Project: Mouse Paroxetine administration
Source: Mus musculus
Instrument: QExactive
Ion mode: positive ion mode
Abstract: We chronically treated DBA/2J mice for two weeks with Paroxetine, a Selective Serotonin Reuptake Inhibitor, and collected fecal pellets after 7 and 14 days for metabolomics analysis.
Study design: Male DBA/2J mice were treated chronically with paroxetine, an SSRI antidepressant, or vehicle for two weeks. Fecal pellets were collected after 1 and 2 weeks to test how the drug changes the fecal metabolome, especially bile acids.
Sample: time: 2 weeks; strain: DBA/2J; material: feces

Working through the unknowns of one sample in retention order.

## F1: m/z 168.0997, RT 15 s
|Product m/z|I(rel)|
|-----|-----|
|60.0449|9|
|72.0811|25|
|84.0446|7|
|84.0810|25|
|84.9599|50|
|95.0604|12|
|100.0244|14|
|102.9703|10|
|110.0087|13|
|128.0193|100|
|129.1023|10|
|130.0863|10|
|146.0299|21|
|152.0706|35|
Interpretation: Low-mass fragments fit 95.0604 C5H7N2+, 84.0810 C5H10N+, 72.0811 C4H10N+, 60.0449 C2H6NO+.

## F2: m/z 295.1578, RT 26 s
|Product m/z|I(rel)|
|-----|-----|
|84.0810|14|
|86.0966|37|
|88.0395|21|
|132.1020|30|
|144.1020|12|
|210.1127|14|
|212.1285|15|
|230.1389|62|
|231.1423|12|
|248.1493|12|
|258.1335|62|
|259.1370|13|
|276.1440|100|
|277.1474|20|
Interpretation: Low-mass fragments fit 88.0395 C3H6NO2+, 86.0966 C5H12N+, 84.0810 C5H10N+.

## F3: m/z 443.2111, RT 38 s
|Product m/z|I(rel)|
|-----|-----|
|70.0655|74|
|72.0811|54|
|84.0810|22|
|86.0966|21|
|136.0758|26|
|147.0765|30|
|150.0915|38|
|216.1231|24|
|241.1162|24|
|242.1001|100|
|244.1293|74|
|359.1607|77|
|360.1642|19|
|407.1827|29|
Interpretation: Low-mass fragments fit 147.0765 C5H11N2O3+, 86.0966 C5H12N+, 84.0810 C5H10N+, 72.0811 C4H10N+, 70.0655 C4H8N+.

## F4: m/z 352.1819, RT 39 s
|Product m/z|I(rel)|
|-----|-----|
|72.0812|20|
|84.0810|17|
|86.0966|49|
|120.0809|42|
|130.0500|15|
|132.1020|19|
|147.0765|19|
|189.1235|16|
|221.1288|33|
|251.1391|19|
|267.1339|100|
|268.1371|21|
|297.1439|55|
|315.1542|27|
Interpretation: Low-mass fragments fit 147.0765 C5H11N2O3+, 130.0500 C5H8NO3+, 86.0966 C5H12N+, 84.0810 C5H10N+, 72.0812 C4H10N+.

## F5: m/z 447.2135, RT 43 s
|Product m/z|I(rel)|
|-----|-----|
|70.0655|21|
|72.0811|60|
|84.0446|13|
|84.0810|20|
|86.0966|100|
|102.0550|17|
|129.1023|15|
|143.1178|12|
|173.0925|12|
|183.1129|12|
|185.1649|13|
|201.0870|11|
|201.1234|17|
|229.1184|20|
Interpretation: Tentative formulas, best first: C23H31N2O7+ (score 0.12, explains 100%). Low-mass fragments fit 102.0550 C4H8NO2+, 86.0966 C5H12N+, 84.0810 C5H10N+, 84.0446 C4H6NO+, 72.0811 C4H10N+, 70.0655 C4H8N+.

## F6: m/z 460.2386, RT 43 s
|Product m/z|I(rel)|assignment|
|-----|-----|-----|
|70.0655|21|C4H8N+|
|72.0811|17|C4H10N+|
|84.0446|4|C4H6NO+|
|84.0810|7|C5H10N+|
|86.0966|100|C5H12N+|
|116.0708|5|C5H10NO2+|
|129.1023|6||
|147.1128|5|C6H15N2O2+|
|185.1650|5|C10H21N2O+|
|201.0870|4|C8H13N2O4+|
|217.1189|5|C9H17N2O4+|
|229.1549|14|C11H21N2O3+|
|231.1705|39|C11H23N2O3+|
|280.1177|8|C14H18NO5+|
Interpretation: Ion formula probably C19H34N5O8+.

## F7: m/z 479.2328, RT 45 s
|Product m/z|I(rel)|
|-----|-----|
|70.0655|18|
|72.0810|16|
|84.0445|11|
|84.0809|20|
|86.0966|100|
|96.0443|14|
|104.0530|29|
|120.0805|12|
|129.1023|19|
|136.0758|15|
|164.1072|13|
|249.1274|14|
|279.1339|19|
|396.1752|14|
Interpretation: Low-mass fragments fit 86.0966 C5H12N+, 84.0809 C5H10N+, 84.0445 C4H6NO+, 72.0810 C4H10N+, 70.0655 C4H8N+.

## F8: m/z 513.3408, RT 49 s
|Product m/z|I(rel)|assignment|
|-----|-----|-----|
|70.0655|73|C4H8N+|
|72.0811|49|C4H10N+|
|84.0812|44|C5H10N+|
|86.0966|67|C5H12N+|
|110.0713|42|C5H8N3+|
|127.0864|34|C6H11N2O+|
|129.1023|29||
|147.1125|26|C6H15N2O2+|
|169.0586|33||
|185.1646|26|C10H21N2O+|
|244.1651|32|C11H22N3O3+|
|282.1423|100|C8H20N5O6+|
|301.1864|62|C13H25N4O4+|
|513.3411|71|C24H45N6O6+ precursor|
Interpretation: C24H45N6O6+; most likely C24H44N6O6 as [M+H]+. No structure assigned. Likely class: Polypeptides.

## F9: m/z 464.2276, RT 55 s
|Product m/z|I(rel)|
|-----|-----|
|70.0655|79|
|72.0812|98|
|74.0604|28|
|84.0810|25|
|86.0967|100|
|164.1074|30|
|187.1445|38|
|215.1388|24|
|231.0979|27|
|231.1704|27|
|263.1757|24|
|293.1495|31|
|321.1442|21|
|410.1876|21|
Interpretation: Low-mass fragments fit 86.0967 C5H12N+, 84.0810 C5H10N+, 74.0604 C3H8NO+, 72.0812 C4H10N+, 70.0655 C4H8N+.

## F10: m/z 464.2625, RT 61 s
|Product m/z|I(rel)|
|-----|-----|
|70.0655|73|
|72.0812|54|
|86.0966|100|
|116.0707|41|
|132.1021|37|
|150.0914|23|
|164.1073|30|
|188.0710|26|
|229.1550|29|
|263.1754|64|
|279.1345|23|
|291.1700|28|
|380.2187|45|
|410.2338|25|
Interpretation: Low-mass fragments fit 116.0707 C5H10NO2+, 86.0966 C5H12N+, 72.0812 C4H10N+, 70.0655 C4H8N+.

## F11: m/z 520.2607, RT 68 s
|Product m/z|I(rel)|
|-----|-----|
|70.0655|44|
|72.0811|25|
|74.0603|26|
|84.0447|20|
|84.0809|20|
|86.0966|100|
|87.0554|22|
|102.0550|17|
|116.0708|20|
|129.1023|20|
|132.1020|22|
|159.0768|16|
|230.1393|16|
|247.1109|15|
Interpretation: Low-mass fragments fit 116.0708 C5H10NO2+, 102.0550 C4H8NO2+, 87.0554 C3H7N2O+, 86.0966 C5H12N+, 84.0809 C5H10N+, 84.0447 C4H6NO+, 74.0603 C3H8NO+, 72.0811 C4H10N+, 70.0655 C4H8N+.

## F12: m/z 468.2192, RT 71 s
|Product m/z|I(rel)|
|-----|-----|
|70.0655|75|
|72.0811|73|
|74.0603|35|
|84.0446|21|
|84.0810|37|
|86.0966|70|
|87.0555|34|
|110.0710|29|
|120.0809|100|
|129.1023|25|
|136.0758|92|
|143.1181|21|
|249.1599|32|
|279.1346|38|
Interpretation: Tentative formulas, best first: C18H34N3O11+ (score 0.21, explains 95%). Low-mass fragments fit 110.0710 C5H8N3+, 87.0555 C3H7N2O+, 86.0966 C5H12N+, 84.0810 C5H10N+, 84.0446 C4H6NO+, 74.0603 C3H8NO+, 72.0811 C4H10N+, 70.0655 C4H8N+.

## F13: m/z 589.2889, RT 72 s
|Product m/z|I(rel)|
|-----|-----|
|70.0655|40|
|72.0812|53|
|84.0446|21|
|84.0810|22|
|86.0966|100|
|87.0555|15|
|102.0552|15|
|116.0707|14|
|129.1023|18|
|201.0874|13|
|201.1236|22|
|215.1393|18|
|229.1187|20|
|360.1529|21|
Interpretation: Low-mass fragments fit 116.0707 C5H10NO2+, 102.0552 C4H8NO2+, 87.0555 C3H7N2O+, 86.0966 C5H12N+, 84.0810 C5H10N+, 84.0446 C4H6NO+, 72.0812 C4H10N+, 70.0655 C4H8N+.

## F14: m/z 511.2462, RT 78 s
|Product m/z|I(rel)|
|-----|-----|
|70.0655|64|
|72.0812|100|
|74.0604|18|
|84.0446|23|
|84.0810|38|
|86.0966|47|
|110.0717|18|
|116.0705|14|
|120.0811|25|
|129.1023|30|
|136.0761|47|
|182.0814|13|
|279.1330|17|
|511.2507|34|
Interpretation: Low-mass fragments fit 136.0761 C8H10NO+, 116.0705 C5H10NO2+, 86.0966 C5H12N+, 84.0810 C5H10N+, 84.0446 C4H6NO+, 74.0604 C3H8NO+, 72.0812 C4H10N+, 70.0655 C4H8N+.

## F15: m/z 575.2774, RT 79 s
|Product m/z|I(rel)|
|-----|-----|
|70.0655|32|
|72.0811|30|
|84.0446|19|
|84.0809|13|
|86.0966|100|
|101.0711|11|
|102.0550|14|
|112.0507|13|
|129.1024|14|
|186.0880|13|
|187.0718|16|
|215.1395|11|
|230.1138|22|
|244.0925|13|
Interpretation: Low-mass fragments fit 102.0550 C4H8NO2+, 101.0711 C4H9N2O+, 86.0966 C5H12N+, 84.0809 C5H10N+, 84.0446 C4H6NO+, 72.0811 C4H10N+, 70.0655 C4H8N+.

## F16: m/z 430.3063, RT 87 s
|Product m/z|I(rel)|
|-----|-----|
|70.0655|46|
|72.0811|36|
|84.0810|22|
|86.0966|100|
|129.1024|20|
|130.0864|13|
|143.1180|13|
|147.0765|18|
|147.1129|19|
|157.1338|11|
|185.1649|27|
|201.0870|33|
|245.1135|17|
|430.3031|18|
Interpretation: Tentative formulas, best first: C25H40N3O3+ (score 0.36, explains 89%). Low-mass fragments fit 147.1129 C6H15N2O2+, 147.0765 C5H11N2O3+, 86.0966 C5H12N+, 84.0810 C5H10N+, 72.0811 C4H10N+, 70.0655 C4H8N+.

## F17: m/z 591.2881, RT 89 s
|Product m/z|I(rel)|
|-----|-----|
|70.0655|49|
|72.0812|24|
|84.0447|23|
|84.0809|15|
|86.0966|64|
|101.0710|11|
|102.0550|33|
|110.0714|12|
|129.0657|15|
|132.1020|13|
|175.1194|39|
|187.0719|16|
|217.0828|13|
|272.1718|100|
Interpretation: Low-mass fragments fit 129.0657 C5H9N2O2+, 102.0550 C4H8NO2+, 101.0710 C4H9N2O+, 86.0966 C5H12N+, 84.0809 C5H10N+, 84.0447 C4H6NO+, 72.0812 C4H10N+, 70.0655 C4H8N+.

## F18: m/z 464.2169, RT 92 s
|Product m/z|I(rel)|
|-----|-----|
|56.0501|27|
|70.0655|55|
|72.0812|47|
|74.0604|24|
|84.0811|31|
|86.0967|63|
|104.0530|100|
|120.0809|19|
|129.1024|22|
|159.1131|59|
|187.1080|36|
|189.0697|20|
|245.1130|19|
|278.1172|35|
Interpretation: Low-mass fragments fit 86.0967 C5H12N+, 84.0811 C5H10N+, 74.0604 C3H8NO+, 72.0812 C4H10N+, 70.0655 C4H8N+, 56.0501 C3H6N+.

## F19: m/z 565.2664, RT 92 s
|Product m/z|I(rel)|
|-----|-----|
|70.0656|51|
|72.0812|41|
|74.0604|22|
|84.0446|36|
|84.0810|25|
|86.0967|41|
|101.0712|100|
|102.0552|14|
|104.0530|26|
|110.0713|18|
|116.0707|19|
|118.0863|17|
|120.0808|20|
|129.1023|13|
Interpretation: Low-mass fragments fit 118.0863 C5H12NO2+, 116.0707 C5H10NO2+, 102.0552 C4H8NO2+, 101.0712 C4H9N2O+, 86.0967 C5H12N+, 84.0810 C5H10N+, 84.0446 C4H6NO+, 74.0604 C3H8NO+, 72.0812 C4H10N+, 70.0656 C4H8N+.

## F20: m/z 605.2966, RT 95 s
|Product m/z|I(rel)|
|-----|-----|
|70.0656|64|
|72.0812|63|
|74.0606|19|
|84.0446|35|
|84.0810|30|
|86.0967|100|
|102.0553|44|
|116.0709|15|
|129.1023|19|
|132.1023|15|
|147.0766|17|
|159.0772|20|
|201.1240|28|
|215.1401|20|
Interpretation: Low-mass fragments fit 147.0766 C5H11N2O3+, 132.1023 C6H14NO2+, 116.0709 C5H10NO2+, 102.0553 C4H8NO2+, 86.0967 C5H12N+, 84.0810 C5H10N+, 84.0446 C4H6NO+, 74.0606 C3H8NO+, 72.0812 C4H10N+, 70.0656 C4H8N+.

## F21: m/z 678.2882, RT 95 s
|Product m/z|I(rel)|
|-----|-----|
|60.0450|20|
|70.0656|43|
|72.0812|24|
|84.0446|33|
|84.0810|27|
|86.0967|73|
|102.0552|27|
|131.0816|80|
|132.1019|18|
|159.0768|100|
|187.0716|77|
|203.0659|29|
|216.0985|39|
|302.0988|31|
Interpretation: Low-mass fragments fit 131.0816 C5H11N2O2+, 102.0552 C4H8NO2+, 86.0967 C5H12N+, 84.0810 C5H10N+, 84.0446 C4H6NO+, 72.0812 C4H10N+, 70.0656 C4H8N+, 60.0450 C2H6NO+.

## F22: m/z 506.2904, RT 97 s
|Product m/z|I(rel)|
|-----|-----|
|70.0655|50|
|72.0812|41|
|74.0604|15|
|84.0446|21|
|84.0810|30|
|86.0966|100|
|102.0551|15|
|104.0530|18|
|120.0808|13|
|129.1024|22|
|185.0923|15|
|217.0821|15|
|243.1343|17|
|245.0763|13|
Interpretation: Low-mass fragments fit 102.0551 C4H8NO2+, 86.0966 C5H12N+, 84.0810 C5H10N+, 84.0446 C4H6NO+, 74.0604 C3H8NO+, 72.0812 C4H10N+, 70.0655 C4H8N+.

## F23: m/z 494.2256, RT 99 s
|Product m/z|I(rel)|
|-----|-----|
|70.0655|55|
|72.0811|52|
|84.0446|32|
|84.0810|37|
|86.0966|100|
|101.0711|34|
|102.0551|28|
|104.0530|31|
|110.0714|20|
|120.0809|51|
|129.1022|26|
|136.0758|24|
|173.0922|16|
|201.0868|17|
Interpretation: Low-mass fragments fit 173.0922 C7H13N2O3+, 102.0551 C4H8NO2+, 101.0711 C4H9N2O+, 86.0966 C5H12N+, 84.0810 C5H10N+, 84.0446 C4H6NO+, 72.0811 C4H10N+, 70.0655 C4H8N+.

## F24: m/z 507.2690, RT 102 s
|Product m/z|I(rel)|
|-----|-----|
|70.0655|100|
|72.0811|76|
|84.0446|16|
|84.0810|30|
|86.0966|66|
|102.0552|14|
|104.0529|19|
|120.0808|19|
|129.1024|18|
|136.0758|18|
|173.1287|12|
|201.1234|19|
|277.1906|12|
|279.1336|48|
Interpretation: Tentative formulas, best first: C26H39N2O8+ (score 0.20, explains 89%). Low-mass fragments fit 102.0552 C4H8NO2+, 86.0966 C5H12N+, 84.0810 C5H10N+, 84.0446 C4H6NO+, 72.0811 C4H10N+, 70.0655 C4H8N+.

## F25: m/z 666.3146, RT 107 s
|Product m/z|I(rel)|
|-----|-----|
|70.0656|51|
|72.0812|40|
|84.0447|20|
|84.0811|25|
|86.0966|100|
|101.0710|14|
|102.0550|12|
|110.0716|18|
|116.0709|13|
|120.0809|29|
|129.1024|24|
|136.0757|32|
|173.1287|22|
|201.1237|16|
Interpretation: Low-mass fragments fit 116.0709 C5H10NO2+, 102.0550 C4H8NO2+, 101.0710 C4H9N2O+, 86.0966 C5H12N+, 84.0811 C5H10N+, 84.0447 C4H6NO+, 72.0812 C4H10N+, 70.0656 C4H8N+.

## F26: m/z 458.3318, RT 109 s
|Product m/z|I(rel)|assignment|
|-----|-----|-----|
|70.0655|61|C4H8N+|
|72.0811|79|C4H10N+|
|84.0810|80|C5H10N+|
|86.0966|86|C5H12N+|
|101.1074|10|C5H13N2+|
|110.0714|13|C5H8N3+|
|120.0809|20||
|129.1023|100||
|136.0758|29|C8H10NO+|
|171.1493|14|C9H19N2O+|
|183.1493|17|C10H19N2O+|
|187.1078|17|C8H15N2O3+|
|229.1549|19|C11H21N2O3+|
|458.3343|17|C22H44N5O5+ precursor|
Interpretation: C22H44N5O5+; most likely C22H43N5O5 as [M+H]+. No structure assigned.
Candidates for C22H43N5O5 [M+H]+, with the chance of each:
0.08 CC(C)CC(NC(=O)C(NC(=O)C(N)C(C)C)C(C)C)C(=O)NC(CCCCN)C(=O)O (in silico)
0.03 CCC(C)C(NC(=O)C(NC(=O)C(N)C(C)C)C(C)C)C(=O)NC(CCCCN)C(=O)O (in silico)
0.89 none of these

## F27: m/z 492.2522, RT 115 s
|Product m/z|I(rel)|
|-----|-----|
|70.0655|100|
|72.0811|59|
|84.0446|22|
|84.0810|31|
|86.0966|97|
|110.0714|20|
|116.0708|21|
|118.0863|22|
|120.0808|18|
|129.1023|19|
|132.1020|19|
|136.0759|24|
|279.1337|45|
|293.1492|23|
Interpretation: Tentative formulas, best first: C25H38N3O5S+ (score 0.09, explains 100%). Low-mass fragments fit 118.0863 C5H12NO2+, 116.0708 C5H10NO2+, 86.0966 C5H12N+, 84.0810 C5H10N+, 84.0446 C4H6NO+, 72.0811 C4H10N+, 70.0655 C4H8N+.

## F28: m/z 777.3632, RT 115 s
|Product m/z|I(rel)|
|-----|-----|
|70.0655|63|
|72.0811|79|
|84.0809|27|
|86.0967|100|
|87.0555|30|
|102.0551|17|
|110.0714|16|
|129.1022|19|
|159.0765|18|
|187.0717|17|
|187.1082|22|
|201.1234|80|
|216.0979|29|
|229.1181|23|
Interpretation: Low-mass fragments fit 159.0765 C6H11N2O3+, 102.0551 C4H8NO2+, 87.0555 C3H7N2O+, 86.0967 C5H12N+, 84.0809 C5H10N+, 72.0811 C4H10N+, 70.0655 C4H8N+.

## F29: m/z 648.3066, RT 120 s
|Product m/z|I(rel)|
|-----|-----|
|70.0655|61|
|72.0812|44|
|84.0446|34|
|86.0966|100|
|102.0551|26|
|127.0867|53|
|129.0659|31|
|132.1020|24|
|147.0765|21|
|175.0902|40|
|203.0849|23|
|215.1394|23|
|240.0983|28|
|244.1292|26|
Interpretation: Low-mass fragments fit 147.0765 C5H11N2O3+, 129.0659 C5H9N2O2+, 102.0551 C4H8NO2+, 86.0966 C5H12N+, 84.0446 C4H6NO+, 72.0812 C4H10N+, 70.0655 C4H8N+.
